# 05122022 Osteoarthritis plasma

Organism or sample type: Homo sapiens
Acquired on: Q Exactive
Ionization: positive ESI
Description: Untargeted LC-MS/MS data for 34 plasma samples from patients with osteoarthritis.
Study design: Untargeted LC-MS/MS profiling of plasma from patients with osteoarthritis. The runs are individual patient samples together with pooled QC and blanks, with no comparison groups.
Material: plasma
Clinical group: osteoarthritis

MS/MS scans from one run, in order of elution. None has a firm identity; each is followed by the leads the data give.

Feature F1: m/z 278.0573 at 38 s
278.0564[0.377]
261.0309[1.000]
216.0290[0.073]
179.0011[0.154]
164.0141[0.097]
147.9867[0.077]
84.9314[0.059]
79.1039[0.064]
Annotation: Mass differences fit NH3 to 261.0309. Formula candidates: C13H13NO4P+ (score 0.51, explains 46%); C5H17N3O6PS+ (score 0.27, explains 60%); C10H13N3NaO3S+ (score 0.14, explains 62%). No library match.

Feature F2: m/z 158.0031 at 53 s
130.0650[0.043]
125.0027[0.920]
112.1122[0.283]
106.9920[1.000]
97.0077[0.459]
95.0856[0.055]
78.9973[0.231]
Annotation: Formula: undetermined. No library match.

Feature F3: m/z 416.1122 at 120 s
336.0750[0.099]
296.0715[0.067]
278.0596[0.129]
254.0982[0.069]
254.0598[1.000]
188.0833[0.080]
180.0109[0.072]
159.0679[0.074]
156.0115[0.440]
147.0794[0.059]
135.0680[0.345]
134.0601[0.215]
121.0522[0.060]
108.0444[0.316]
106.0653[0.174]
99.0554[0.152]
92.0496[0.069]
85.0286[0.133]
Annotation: [M+H]+ of C16H21N3O8S; best candidate, uncertain: Cc1cc(NS(=O)(=O)c2ccc(NC3OC(CO)C(O)C(O)C3O)cc2)no1.
Fragment ions: 85.0286: C4H5O2+ | 92.0496: C6H6N+ | 99.0554: C4H7N2O+ | 106.0653: C7H8N+ | 108.0444: C6H6NO+ | 134.0601: C8H8NO+ | 135.0680: C8H9NO+• | 156.0115: C6H6NO2S+ | 180.0109: C8H6NO2S+ | 254.0598: C10H12N3O3S+ | 254.0982: C7H16N3O7+ | 278.0596: C12H12N3O3S+ | 336.0750: C12H18NO8S+ loss of C4H4N2
Possible structures for C16H21N3O8S [M+H]+ (probability): Cc1cc(NS(=O)(=O)c2ccc(NC3OC(CO)C(O)C(O)C3O)cc2)no1: 0.63 | none of these: 0.37

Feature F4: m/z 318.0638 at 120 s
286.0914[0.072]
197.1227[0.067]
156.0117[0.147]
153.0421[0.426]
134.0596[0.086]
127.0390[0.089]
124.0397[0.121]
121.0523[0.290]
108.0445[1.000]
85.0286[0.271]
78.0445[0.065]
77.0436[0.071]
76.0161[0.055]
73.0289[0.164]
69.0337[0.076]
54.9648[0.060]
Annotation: Mass differences fit C6H10O5 to 156.0117. Fragments with one fitting formula: 127.0390 C6H7O3+, 124.0397 C6H6NO2+, 108.0445 C6H6NO+, 85.0286 C4H5O2+, 73.0289 C3H5O2+, 69.0337 C4H5O+. Formula candidates: C12H16NO7S+ (score 0.45, explains 79%). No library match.

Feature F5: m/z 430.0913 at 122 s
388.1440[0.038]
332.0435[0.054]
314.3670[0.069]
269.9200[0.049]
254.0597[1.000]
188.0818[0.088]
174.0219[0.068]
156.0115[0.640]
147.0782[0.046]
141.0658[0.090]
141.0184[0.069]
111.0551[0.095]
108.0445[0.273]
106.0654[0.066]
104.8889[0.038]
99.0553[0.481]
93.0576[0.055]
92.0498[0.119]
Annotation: [M+H]+ of C16H19N3O9S, probably Cc1cc(N(C2OC(C(=O)O)C(O)C(O)C2O)S(=O)(=O)c2ccc(N)cc2)no1. Likely class: Organooxygen compounds.
Fragment ions: 92.0498: C6H6N+ | 99.0553: C4H7N2O+ | 106.0654: C7H8N+ | 108.0445: C6H6NO+ | 111.0551: C5H7N2O+ | 141.0184: C6H5O4+ | 141.0658: C6H9N2O2+ | 156.0115: C6H6NO2S+ | 174.0219: C6H8NO3S+ | 188.0818: C10H10N3O+ | 254.0597: C10H12N3O3S+ | 332.0435: C12H14NO8S+ loss of C4H6N2O
Possible structures for C16H19N3O9S [M+H]+ (probability): Cc1cc(N(C2OC(C(=O)O)C(O)C(O)C2O)S(=O)(=O)c2ccc(N)cc2)no1: 0.72 | Cc1cc(N(C(=O)C2OC(O)C(O)C(O)C2O)S(=O)(=O)c2ccc(N)cc2)no1: 0.04 | none of these: 0.24

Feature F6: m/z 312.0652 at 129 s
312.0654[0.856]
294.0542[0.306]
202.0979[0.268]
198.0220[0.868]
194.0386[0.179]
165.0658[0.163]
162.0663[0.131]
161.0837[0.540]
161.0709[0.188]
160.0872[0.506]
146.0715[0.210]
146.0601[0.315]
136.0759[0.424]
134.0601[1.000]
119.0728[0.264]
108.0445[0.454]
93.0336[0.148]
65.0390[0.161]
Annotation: [M+H]+ of C12H13N3O5S; best candidate, uncertain: N4-acetyl-5-hydroxysulfamethoxazole*, CC(=O)Nc1ccc(S(=O)(=O)Nc2cc(CO)on2)cc1. Likely class: Benzene and substituted derivatives.
Fragment ions: 65.0390: C5H5+ | 93.0336: C6H5O+ | 108.0445: C6H6NO+ | 119.0728: C8H9N+• | 134.0601: C8H8NO+ | 136.0759: C8H10NO+ | 146.0601: C9H8NO+ | 146.0715: C8H8N3+ | 160.0872: C9H10N3+ | 161.0709: C9H9N2O+ | 161.0837: C10H11NO+• | 162.0663: C8H8N3O+ | 165.0658: C8H9N2O2+ | 194.0386: C8H8N3OS+ | 198.0220: C8H8NO3S+ | 202.0979: C11H12N3O+ | 294.0542: C12H12N3O4S+ loss of H2O | 312.0654: precursor
Possible structures for C12H13N3O5S [M+H]+ (probability): N4-acetyl-5-hydroxysulfamethoxazole*, CC(=O)Nc1ccc(S(=O)(=O)Nc2cc(CO)on2)cc1: 0.63 | none of these: 0.37

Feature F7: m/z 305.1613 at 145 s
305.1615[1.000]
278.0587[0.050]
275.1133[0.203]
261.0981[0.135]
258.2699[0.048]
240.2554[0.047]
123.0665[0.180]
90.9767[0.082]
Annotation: Ion C15H21N4O3+, likely [M+H]+ of C15H20N4O3; structure open.
Fragment ions: 123.0665: C5H7N4+ | 261.0981: C12H13N4O3+ loss of C3H8 | 275.1133: C13H15N4O3+ loss of C2H6 | 305.1615: precursor
Possible structures for C15H20N4O3 [M+H]+ (probability): CCOc1c(OC)cc(Cc2cnc(N)nc2N)cc1OC: 0.38 | CCOc1cc(Cc2cnc(N)nc2N)cc(OC)c1OC: 0.09 | none of these: 0.53

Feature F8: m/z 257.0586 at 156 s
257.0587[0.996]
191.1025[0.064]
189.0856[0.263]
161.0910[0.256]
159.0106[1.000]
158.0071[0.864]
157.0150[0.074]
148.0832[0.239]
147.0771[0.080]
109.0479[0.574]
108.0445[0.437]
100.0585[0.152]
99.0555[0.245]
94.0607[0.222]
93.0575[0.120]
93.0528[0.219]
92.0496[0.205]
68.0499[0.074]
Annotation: Fragments with one fitting formula: 108.0445 C6H6NO+, 99.0555 C4H7N2O+, 92.0496 C6H6N+, 68.0499 C4H6N+. Formula: undetermined. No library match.

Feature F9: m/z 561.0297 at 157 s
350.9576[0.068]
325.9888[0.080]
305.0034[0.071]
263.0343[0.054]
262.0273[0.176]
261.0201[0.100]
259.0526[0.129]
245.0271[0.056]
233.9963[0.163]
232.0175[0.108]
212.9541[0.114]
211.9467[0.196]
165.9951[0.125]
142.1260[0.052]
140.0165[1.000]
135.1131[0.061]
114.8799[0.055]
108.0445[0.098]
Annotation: Fragments with one fitting formula: 135.1131 C5H15N2O2+, 108.0445 C6H6NO+. Formula: undetermined. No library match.

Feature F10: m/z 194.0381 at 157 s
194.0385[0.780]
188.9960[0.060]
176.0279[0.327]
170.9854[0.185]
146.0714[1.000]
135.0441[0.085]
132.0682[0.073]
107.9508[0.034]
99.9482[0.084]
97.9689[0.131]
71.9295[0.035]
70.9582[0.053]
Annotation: Mass differences fit H2O to 176.0279. Formula candidates: C8H8N3OS+ (score 0.55, explains 42%). Top candidate: [M+H]+ of C8H7N3OS. Under C8H8N3OS+: assigned ions: 176.0279 C8H6N3S+, 146.0714 C8H8N3+, 97.9689 C3NOS+. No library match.

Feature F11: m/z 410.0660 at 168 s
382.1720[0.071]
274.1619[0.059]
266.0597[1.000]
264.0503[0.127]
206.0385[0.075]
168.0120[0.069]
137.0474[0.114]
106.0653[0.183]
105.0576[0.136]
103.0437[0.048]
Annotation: Formula candidates: C16H16N3O8S+ (score 0.90, explains 81%). Under C16H16N3O8S+: fragments: 266.0597 C11H12N3O3S+, 206.0385 C9H8N3OS+, 168.0120 C7H6NO2S+, 106.0653 C7H8N+. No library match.

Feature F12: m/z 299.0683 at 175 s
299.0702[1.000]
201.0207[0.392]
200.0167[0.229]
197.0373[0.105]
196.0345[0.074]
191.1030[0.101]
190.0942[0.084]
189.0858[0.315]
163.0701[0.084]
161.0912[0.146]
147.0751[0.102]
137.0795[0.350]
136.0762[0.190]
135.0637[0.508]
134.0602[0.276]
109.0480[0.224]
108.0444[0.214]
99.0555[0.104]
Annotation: Fragments with one fitting formula: 136.0762 C8H10NO+, 108.0444 C6H6NO+, 99.0555 C4H7N2O+. Often a marker: 136.0762 (tyrosine immonium); isomers are possible. Formula: undetermined. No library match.

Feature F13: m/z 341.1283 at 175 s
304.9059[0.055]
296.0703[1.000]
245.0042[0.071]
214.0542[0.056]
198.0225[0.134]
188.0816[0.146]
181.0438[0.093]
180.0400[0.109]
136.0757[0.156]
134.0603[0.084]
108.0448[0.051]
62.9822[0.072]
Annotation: Mass differences fit C2H7N to 296.0703. Fragments with one fitting formula: 136.0757 C8H10NO+, 108.0448 C6H6NO+. Often a marker: 136.0757 (tyrosine immonium); isomers are possible. Formula candidates: C14H21N4O4S+ (score 0.43, explains 82%). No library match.

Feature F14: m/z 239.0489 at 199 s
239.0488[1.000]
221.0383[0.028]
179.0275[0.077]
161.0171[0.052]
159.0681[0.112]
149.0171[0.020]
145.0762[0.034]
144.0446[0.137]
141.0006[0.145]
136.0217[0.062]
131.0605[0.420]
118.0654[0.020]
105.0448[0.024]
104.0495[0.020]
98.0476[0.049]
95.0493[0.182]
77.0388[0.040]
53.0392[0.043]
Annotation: [M+H]+ of C10H10N2O3S; best candidate, uncertain: N-(5-methyl-1,2-oxazol-3-yl)benzenesulfonamide, Cc1cc(NS(=O)(=O)c2ccccc2)no1. Likely class: Benzene and substituted derivatives.
Fragment ions: 53.0392: C4H5+ | 77.0388: C6H5+ | 95.0493: C6H7O+ | 104.0495: C7H6N+ | 105.0448: C6H5N2+ | 118.0654: C8H8N+ | 131.0605: C8H7N2+ | 136.0217: C7H6NS+ | 141.0006: C6H5O2S+ loss of C4H6N2O | 144.0446: C9H6NO+ loss of CH5NO2S | 145.0762: C9H9N2+ loss of CH2O3S | 149.0171: C7H5N2S+ loss of C3H6O3 | 159.0681: C10H9NO+• | 161.0171: C8H5N2S+ loss of C2H6O3 | 179.0275: C8H7N2OS+ loss of C2H4O2 | 221.0383: C10H9N2O2S+ loss of H2O | 239.0488: precursor
Possible structures for C10H10N2O3S [M+H]+ (probability): N-(5-methyl-1,2-oxazol-3-yl)benzenesulfonamide, Cc1cc(NS(=O)(=O)c2ccccc2)no1: 0.55 | none of these: 0.45

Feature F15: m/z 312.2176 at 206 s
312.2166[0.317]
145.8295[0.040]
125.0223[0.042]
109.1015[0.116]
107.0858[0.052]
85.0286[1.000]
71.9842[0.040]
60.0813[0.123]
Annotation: Best ion formula, uncertain: C17H30NO4+.
Fragment ions: 60.0813: C3H10N+ | 85.0286: C4H5O2+ | 107.0858: C8H11+ | 109.1015: C8H13+ | 312.2166: precursor

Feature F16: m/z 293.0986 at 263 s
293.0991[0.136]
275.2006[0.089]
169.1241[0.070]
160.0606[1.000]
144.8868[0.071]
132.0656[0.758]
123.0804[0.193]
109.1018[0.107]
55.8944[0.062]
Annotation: [M+H]+ of C10H16N2O8; probably EDTA, O=C(O)CN(CCN(CC(=O)O)CC(=O)O)CC(=O)O or a near isomer. Likely class: Carboxylic acids and derivatives.
Fragment ions: 109.1018: C8H13+ | 123.0804: C8H11O+ | 132.0656: C5H10NO3+ | 160.0606: C6H10NO4+ | 293.0991: precursor
Possible structures for C10H16N2O8 [M+H]+ (probability): EDTA, O=C(O)CN(CCN(CC(=O)O)CC(=O)O)CC(=O)O: 0.45 | none of these: 0.55

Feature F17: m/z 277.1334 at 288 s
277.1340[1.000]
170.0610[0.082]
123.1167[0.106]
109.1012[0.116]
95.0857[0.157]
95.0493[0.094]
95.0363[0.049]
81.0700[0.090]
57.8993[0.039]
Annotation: Formula candidates: C18H17N2O+ (score 0.85, explains 80%). Top candidate: [M+H]+ of C18H16N2O. Under C18H17N2O+: fragments: 170.0610 C11H8NO+, 95.0857 C7H11+, 95.0493 C6H7O+, 81.0700 C6H9+. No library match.

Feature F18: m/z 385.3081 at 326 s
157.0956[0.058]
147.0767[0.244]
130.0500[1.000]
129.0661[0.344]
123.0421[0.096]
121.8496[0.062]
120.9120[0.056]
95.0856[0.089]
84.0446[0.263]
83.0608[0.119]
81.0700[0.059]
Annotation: [M+H]+ of C21H40N2O4; probably Gln-C16:0, CCCCCCCCCCCCCCCC(=O)NC(CCC(N)=O)C(=O)O or a near isomer. Likely class: Carboxylic acids and derivatives.
Fragment ions: 81.0700: C6H9+ | 83.0608: C4H7N2+ | 84.0446: C4H6NO+ | 95.0856: C7H11+ | 129.0661: C5H9N2O2+ | 130.0500: C5H8NO3+ | 147.0767: C5H11N2O3+
Possible structures for C21H40N2O4 [M+H]+ (probability): Gln-C16:0, CCCCCCCCCCCCCCCC(=O)NC(CCC(N)=O)C(=O)O: 0.88 | none of these: 0.12

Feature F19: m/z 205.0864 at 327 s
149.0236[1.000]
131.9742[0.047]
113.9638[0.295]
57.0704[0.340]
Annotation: [M+H-H2O]+ of C12H14O4, probably Monobutyl phthalate, CCCCOC(=O)c1ccccc1C(=O)O. Likely class: Benzene and substituted derivatives.
Fragment ions: 57.0704: C4H9+ | 149.0236: C8H5O3+ loss of C4H8
Possible structures for C12H14O4 [M+H-H2O]+ (probability): Monobutyl phthalate, CCCCOC(=O)c1ccccc1C(=O)O: 0.73 | none of these: 0.27

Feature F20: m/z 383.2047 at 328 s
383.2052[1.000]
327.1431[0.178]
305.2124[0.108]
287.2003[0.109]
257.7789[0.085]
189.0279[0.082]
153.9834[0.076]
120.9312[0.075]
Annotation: Best ion formula, uncertain: C18H32NaO7+.

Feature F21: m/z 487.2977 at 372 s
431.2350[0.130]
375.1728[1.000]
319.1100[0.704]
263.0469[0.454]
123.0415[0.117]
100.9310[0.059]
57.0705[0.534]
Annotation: [M+H]+ of C29H43O4P; best candidate, uncertain: CC(C)(C)c1cc2c(c(C(C)(C)C)c1)OP(=O)(O)Oc1c(cc(C(C)(C)C)cc1C(C)(C)C)C2.
Fragment ions: 57.0705: C4H9+ | 263.0469: C13H12O4P+ | 319.1100: C17H20O4P+ | 375.1728: C21H28O4P+ | 431.2350: C25H36O4P+ loss of C4H8
Possible structures for C29H43O4P [M+H]+ (probability): CC(C)(C)c1cc2c(c(C(C)(C)C)c1)OP(=O)(O)Oc1c(cc(C(C)(C)C)cc1C(C)(C)C)C2: 0.53 | CC(C)(C)c1ccc2c(C(C)(C)C)c1Cc1c(C(C)(C)C)ccc(c1C(C)(C)C)OP(=O)(O)O2: 0.04 | COP1(=O)Oc2c(cc(C(C)(C)C)cc2C(C)(C)C)-c2cc(C(C)(C)C)cc(C(C)(C)C)c2O1: 0.04 | CC(C)(C)c1cc2c(c(C(C)(C)C)c1)Cc1c(cc(C(C)(C)C)cc1C(C)(C)C)OP(=O)(O)O2: 0.04 | none of these: 0.35

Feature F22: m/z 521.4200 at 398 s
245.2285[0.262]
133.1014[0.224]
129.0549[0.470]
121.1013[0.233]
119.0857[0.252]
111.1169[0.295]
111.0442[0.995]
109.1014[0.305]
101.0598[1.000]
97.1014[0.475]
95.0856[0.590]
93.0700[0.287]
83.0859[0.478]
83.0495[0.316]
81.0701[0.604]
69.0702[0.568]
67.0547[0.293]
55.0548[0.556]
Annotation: Formula candidates: C32H57O5+ (score 0.89, explains 96%). Top candidate: [M+H]+ of C32H56O5. Under C32H57O5+: fragments: 133.1014 C10H13+, 129.0549 C6H9O3+, 121.1013 C9H13+, 119.0857 C9H11+, 111.1169 C8H15+, 111.0442 C6H7O2+, 109.1014 C8H13+, 101.0598 C5H9O2+, 97.1014 C7H13+, 95.0856 C7H11+, 93.0700 C7H9+, 83.0859 C6H11+, 83.0495 C5H7O+, 81.0701 C6H9+, 69.0702 C5H9+, 67.0547 C5H7+, 55.0548 C4H7+. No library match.

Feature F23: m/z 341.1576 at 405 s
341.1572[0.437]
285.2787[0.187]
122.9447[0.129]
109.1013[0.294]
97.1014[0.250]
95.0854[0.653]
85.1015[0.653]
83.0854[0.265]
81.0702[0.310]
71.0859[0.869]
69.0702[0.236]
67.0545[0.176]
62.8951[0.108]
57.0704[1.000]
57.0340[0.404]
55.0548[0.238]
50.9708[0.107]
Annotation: Best ion formula, uncertain: C15H26NaO7+. This spectrum alone may not be enough to confirm it.
Fragment ions: 55.0548: C4H7+ | 57.0340: C3H5O+ | 57.0704: C4H9+ | 67.0545: C5H7+ | 69.0702: C5H9+ | 71.0859: C5H11+ | 81.0702: C6H9+ | 83.0854: C6H11+ | 85.1015: C6H13+ | 95.0854: C7H11+ | 97.1014: C7H13+ | 109.1013: C8H13+ | 341.1572: precursor
